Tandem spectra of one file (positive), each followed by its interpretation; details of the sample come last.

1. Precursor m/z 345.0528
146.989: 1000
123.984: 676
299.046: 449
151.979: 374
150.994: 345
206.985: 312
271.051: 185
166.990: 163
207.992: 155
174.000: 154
Precursor loses CH2O2 to 299.046, C2H2O3 to 271.051. Tentative formulas, best first: C16H13N2O5S+, score 0.44. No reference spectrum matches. Retention 421 s.

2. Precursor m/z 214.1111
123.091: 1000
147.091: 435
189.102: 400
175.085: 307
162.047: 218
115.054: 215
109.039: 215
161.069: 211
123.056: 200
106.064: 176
Small ions: 123.091 C7H11N2+. Formula: undetermined. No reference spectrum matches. Retention 499 s.

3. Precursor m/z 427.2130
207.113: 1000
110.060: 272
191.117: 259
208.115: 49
[M+H]+ of C23H27FN4O3, probably Paliperidone, Cc1nc2n(c(=O)c1CCN1CCC(c3noc4cc(F)ccc34)CC1)CCCC2O. Class: Pyridopyrimidines. Retention 531 s.
Structure candidates for C23H27FN4O3 [M+H]+, most likely first: Paliperidone, Cc1nc2n(c(=O)c1CCN1CCC(c3noc4cc(F)ccc34)CC1)CCCC2O, p=0.75 | 7-Hydroxyrisperidone, Cc1nc2n(c(=O)c1CCN1CCC(c3noc4cc(F)ccc34)CC1)CC(O)CC2, p=0.11 | Cc1c(CCN2CCC(c3noc4cc(F)ccc34)CC2)c(=O)n2c([n+]1[O-])CCCC2, p=0.04 | other, p=0.10

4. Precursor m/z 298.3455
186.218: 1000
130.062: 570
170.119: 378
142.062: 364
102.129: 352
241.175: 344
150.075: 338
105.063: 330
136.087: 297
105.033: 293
Best ion formula, uncertain: C20H44N+. A better scan would help confirm this. Much of the strong signal is not assigned to this ion. Retention 982 s.

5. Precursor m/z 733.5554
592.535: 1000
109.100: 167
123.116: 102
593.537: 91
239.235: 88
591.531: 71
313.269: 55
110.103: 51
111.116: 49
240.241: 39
Best ion formula, uncertain: C40H79NO8P+. The selected precursor is its M+1 isotope peak. Retention 1054 s.

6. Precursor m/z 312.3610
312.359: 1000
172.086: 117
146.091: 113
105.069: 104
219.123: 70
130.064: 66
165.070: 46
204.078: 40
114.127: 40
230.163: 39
Small ions: 114.127 C7H16N+, 105.069 C8H9+. Formula: undetermined. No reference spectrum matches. Retention 1253 s.

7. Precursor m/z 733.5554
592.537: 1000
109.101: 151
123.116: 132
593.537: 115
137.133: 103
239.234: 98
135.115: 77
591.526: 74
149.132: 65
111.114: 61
Precursor loses C2H8NO4P to 592.537. Small ions: 149.132 C11H17+, 137.133 C10H17+, 123.116 C9H15+, 109.101 C8H13+. Formula: undetermined. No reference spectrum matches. Retention 1253 s.

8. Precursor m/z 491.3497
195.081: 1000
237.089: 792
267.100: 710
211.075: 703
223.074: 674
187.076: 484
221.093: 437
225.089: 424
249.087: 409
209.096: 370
Tentative formulas, best first: C26H52O6P+, score 0.48. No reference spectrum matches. Retention 1388 s.

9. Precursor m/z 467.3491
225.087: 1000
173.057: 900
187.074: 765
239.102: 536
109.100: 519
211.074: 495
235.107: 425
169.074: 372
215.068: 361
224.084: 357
Tentative formulas, best first: C29H48NaO3+, score 0.13. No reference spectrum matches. Retention 1438 s.

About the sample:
Source given for the study: Environmental
Instrument: Agilent 6545 LC/Q-TOF
Treatment: Paliperidone
Medium: GAM medium
Data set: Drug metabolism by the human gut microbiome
Keywords: Human microbiome, drug metabolism
MassIVE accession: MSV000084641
